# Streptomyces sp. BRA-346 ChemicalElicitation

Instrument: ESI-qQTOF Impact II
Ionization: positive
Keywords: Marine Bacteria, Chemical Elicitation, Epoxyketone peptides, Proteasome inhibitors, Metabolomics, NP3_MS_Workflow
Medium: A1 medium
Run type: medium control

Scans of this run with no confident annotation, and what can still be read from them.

{"spectrum_id": "F1", "selected_ion_mz": 237.1573, "retention_time_s": 867, "mz": [120.0434, 100.1111, 164.0692, 92.0491, 101.1146, 121.0455], "I": [999, 858, 456, 237, 68, 46], "assignment": ["", "C6H14N+", "C9H10NO2+", "C6H6N+", "", ""]}
Interpretation: Likely Procaine, CCN(CC)CCOC(=O)c1ccc(N)cc1 (C13H20N2O2, [M+H]+). Class: Benzene and substituted derivatives.
Structure candidates for C13H20N2O2 [M+H]+, most likely first: Procaine, CCN(CC)CCOC(=O)c1ccc(N)cc1, p=89%; Metabutethamine, CC(C)CNCCOC(=O)c1cccc(N)c1, p=4%; something else, p=7%

{"spectrum_id": "F2", "selected_ion_mz": 237.1572, "retention_time_s": 868, "mz": [120.0435, 100.1109, 164.0689, 92.0487, 121.0466], "I": [999, 843, 436, 181, 61], "assignment": ["", "C6H14N+", "C9H10NO2+", "C6H6N+", ""]}
Interpretation: Likely Procaine, CCN(CC)CCOC(=O)c1ccc(N)cc1 (C13H20N2O2, [M+H]+). Class: Benzene and substituted derivatives.
Structure candidates for C13H20N2O2 [M+H]+, most likely first: Procaine, CCN(CC)CCOC(=O)c1ccc(N)cc1, p=89%; Metabutethamine, CC(C)CNCCOC(=O)c1cccc(N)c1, p=4%; something else, p=7%

{"spectrum_id": "F3", "selected_ion_mz": 237.1574, "retention_time_s": 869, "mz": [120.0439, 100.1116, 164.0694, 92.0491, 121.0478, 110.0597], "I": [999, 779, 464, 205, 67, 44], "assignment": ["", "C6H14N+", "C9H10NO2+", "C6H6N+", "", "C6H8NO+"]}
Interpretation: Likely Procaine, CCN(CC)CCOC(=O)c1ccc(N)cc1 (C13H20N2O2, [M+H]+).
Structure candidates for C13H20N2O2 [M+H]+, most likely first: Procaine, CCN(CC)CCOC(=O)c1ccc(N)cc1, p=89%; Metabutethamine, CC(C)CNCCOC(=O)c1cccc(N)c1, p=4%; something else, p=7%

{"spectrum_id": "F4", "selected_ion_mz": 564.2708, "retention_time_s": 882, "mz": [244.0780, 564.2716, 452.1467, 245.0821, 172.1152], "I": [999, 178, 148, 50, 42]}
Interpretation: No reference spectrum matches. Tentative formulas, best first: C24H48NNaO8PS+, score 0.11.

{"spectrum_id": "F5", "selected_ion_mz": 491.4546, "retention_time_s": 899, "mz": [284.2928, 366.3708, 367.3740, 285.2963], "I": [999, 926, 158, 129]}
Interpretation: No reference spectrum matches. Tentative formulas, best first: C31H59N2O2+, score 0.96. If right, neutral C31H58N2O2, [M+H]+. If C31H59N2O2+: fragment formulas: 366.3708 C24H48NO+, 284.2928 C18H38NO+.

{"spectrum_id": "F6", "selected_ion_mz": 237.1574, "retention_time_s": 899, "mz": [120.0432, 100.1113, 164.0685, 92.0488, 121.0464, 72.0805], "I": [999, 785, 362, 229, 68, 46], "assignment": ["", "C6H14N+", "C9H10NO2+", "C6H6N+", "", "C4H10N+"]}
Interpretation: Likely Procaine, CCN(CC)CCOC(=O)c1ccc(N)cc1 (C13H20N2O2, [M+H]+).
Structure candidates for C13H20N2O2 [M+H]+, most likely first: Procaine, CCN(CC)CCOC(=O)c1ccc(N)cc1, p=89%; Metabutethamine, CC(C)CNCCOC(=O)c1cccc(N)c1, p=4%; something else, p=7%

{"spectrum_id": "F7", "selected_ion_mz": 237.1573, "retention_time_s": 901, "mz": [120.0435, 100.1110, 164.0693, 92.0484, 121.0460], "I": [999, 939, 406, 238, 71], "assignment": ["", "C6H14N+", "C9H10NO2+", "C6H6N+", ""]}
Interpretation: Likely Procaine, CCN(CC)CCOC(=O)c1ccc(N)cc1 (C13H20N2O2, [M+H]+).
Structure candidates for C13H20N2O2 [M+H]+, most likely first: Procaine, CCN(CC)CCOC(=O)c1ccc(N)cc1, p=89%; Metabutethamine, CC(C)CNCCOC(=O)c1cccc(N)c1, p=4%; something else, p=7%

{"spectrum_id": "F8", "selected_ion_mz": 237.1573, "retention_time_s": 907, "mz": [120.0433, 100.1111, 164.0692, 92.0486, 121.0453, 237.1569], "I": [999, 787, 382, 157, 54, 41], "assignment": ["", "C6H14N+", "C9H10NO2+", "C6H6N+", "", "C13H21N2O2+ precursor"]}
Interpretation: Likely Procaine, CCN(CC)CCOC(=O)c1ccc(N)cc1 (C13H20N2O2, [M+H]+).
Structure candidates for C13H20N2O2 [M+H]+, most likely first: Procaine, CCN(CC)CCOC(=O)c1ccc(N)cc1, p=89%; Metabutethamine, CC(C)CNCCOC(=O)c1cccc(N)c1, p=4%; something else, p=7%

{"spectrum_id": "F9", "selected_ion_mz": 237.1574, "retention_time_s": 914, "mz": [120.0437, 100.1112, 164.0691, 92.0485, 121.0469], "I": [999, 682, 369, 137, 84], "assignment": ["", "C6H14N+", "C9H10NO2+", "C6H6N+", ""]}
Interpretation: Likely Procaine, CCN(CC)CCOC(=O)c1ccc(N)cc1 (C13H20N2O2, [M+H]+).
Structure candidates for C13H20N2O2 [M+H]+, most likely first: Procaine, CCN(CC)CCOC(=O)c1ccc(N)cc1, p=89%; Metabutethamine, CC(C)CNCCOC(=O)c1cccc(N)c1, p=4%; something else, p=7%

{"spectrum_id": "F10", "selected_ion_mz": 237.1573, "retention_time_s": 917, "mz": [120.0439, 100.1113, 164.0694, 92.0490, 121.0470, 72.0807], "I": [999, 692, 358, 199, 57, 48], "assignment": ["", "C6H14N+", "C9H10NO2+", "C6H6N+", "", "C4H10N+"]}
Interpretation: Likely Procaine, CCN(CC)CCOC(=O)c1ccc(N)cc1 (C13H20N2O2, [M+H]+).
Structure candidates for C13H20N2O2 [M+H]+, most likely first: Procaine, CCN(CC)CCOC(=O)c1ccc(N)cc1, p=89%; Metabutethamine, CC(C)CNCCOC(=O)c1cccc(N)c1, p=4%; something else, p=7%

{"spectrum_id": "F11", "selected_ion_mz": 237.1573, "retention_time_s": 921, "mz": [120.0436, 100.1113, 164.0694, 92.0492, 121.0473], "I": [999, 846, 354, 161, 43], "assignment": ["", "C6H14N+", "C9H10NO2+", "C6H6N+", ""]}
Interpretation: Likely Procaine, CCN(CC)CCOC(=O)c1ccc(N)cc1 (C13H20N2O2, [M+H]+).
Structure candidates for C13H20N2O2 [M+H]+, most likely first: Procaine, CCN(CC)CCOC(=O)c1ccc(N)cc1, p=89%; Metabutethamine, CC(C)CNCCOC(=O)c1cccc(N)c1, p=4%; something else, p=7%

{"spectrum_id": "F12", "selected_ion_mz": 237.1573, "retention_time_s": 924, "mz": [120.0434, 100.1112, 164.0696, 92.0491, 121.0467], "I": [999, 904, 414, 209, 52], "assignment": ["", "C6H14N+", "C9H10NO2+", "C6H6N+", ""]}
Interpretation: Likely Procaine, CCN(CC)CCOC(=O)c1ccc(N)cc1 (C13H20N2O2, [M+H]+).
Structure candidates for C13H20N2O2 [M+H]+, most likely first: Procaine, CCN(CC)CCOC(=O)c1ccc(N)cc1, p=89%; Metabutethamine, CC(C)CNCCOC(=O)c1cccc(N)c1, p=4%; something else, p=7%

{"spectrum_id": "F13", "selected_ion_mz": 237.1573, "retention_time_s": 927, "mz": [120.0436, 100.1114, 164.0694, 92.0487, 110.0589, 121.0477], "I": [999, 775, 385, 142, 59, 55], "assignment": ["", "C6H14N+", "C9H10NO2+", "C6H6N+", "C6H8NO+", ""]}
Interpretation: Likely Procaine, CCN(CC)CCOC(=O)c1ccc(N)cc1 (C13H20N2O2, [M+H]+).
Structure candidates for C13H20N2O2 [M+H]+, most likely first: Procaine, CCN(CC)CCOC(=O)c1ccc(N)cc1, p=89%; Metabutethamine, CC(C)CNCCOC(=O)c1cccc(N)c1, p=4%; something else, p=7%

{"spectrum_id": "F14", "selected_ion_mz": 237.1573, "retention_time_s": 929, "mz": [120.0437, 100.1112, 164.0698, 92.0485, 121.0464], "I": [999, 858, 306, 169, 49], "assignment": ["", "C6H14N+", "C9H10NO2+", "C6H6N+", ""]}
Interpretation: Likely Procaine, CCN(CC)CCOC(=O)c1ccc(N)cc1 (C13H20N2O2, [M+H]+).
Structure candidates for C13H20N2O2 [M+H]+, most likely first: Procaine, CCN(CC)CCOC(=O)c1ccc(N)cc1, p=89%; Metabutethamine, CC(C)CNCCOC(=O)c1cccc(N)c1, p=4%; something else, p=7%

{"spectrum_id": "F15", "selected_ion_mz": 237.1573, "retention_time_s": 933, "mz": [120.0435, 100.1113, 164.0692, 92.0487, 121.0469], "I": [999, 818, 393, 195, 47], "assignment": ["", "C6H14N+", "C9H10NO2+", "C6H6N+", ""]}
Interpretation: Likely Procaine, CCN(CC)CCOC(=O)c1ccc(N)cc1 (C13H20N2O2, [M+H]+).
Structure candidates for C13H20N2O2 [M+H]+, most likely first: Procaine, CCN(CC)CCOC(=O)c1ccc(N)cc1, p=89%; Metabutethamine, CC(C)CNCCOC(=O)c1cccc(N)c1, p=4%; something else, p=7%
